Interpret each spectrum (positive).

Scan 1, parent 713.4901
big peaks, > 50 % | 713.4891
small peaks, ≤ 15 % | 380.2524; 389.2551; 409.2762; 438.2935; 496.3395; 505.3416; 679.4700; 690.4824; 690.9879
Unknown. Eluted at 9.4 min.

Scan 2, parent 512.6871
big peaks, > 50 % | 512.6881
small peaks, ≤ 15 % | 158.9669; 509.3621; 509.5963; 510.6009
Reads as inorganic or metal-containing ion. This scan alone may not settle the call. (p = 0.75). Eluted at 9.4 min.

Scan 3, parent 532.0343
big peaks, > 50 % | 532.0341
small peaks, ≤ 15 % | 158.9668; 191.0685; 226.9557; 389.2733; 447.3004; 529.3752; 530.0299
Reads as inorganic or metal-containing ion. This scan alone may not settle the call. (p = 0.76). Eluted at 9.7 min.

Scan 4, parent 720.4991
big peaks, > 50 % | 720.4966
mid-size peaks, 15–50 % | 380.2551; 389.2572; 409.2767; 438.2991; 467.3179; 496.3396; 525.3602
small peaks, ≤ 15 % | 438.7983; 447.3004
Candidate ion formulas, none certain: C41H71NO7P+ (74% of fragment height). Eluted at 9.5 min.

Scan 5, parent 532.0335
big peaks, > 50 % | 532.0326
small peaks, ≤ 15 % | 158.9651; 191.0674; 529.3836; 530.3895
Reads as inorganic or metal-containing ion. This scan alone may not settle the call. (p = 0.76). Eluted at 9.6 min.

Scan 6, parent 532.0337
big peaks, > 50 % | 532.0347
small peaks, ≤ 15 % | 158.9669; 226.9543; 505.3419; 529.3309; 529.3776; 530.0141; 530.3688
Reads as inorganic or metal-containing ion. This scan alone may not settle the call. (p = 0.72). Eluted at 9.6 min.

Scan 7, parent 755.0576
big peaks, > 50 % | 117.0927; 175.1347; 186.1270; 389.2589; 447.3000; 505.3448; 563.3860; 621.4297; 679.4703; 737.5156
Not annotated. Eluted at 9.4 min.

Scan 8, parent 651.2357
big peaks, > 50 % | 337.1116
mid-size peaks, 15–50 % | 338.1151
Candidate ion formulas, none certain: C31H39O15+ (68% of fragment height). Eluted at 9.0 min.

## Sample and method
Organism: Homo sapiens
Mass spectrometer: impact
Material: Stool
Method: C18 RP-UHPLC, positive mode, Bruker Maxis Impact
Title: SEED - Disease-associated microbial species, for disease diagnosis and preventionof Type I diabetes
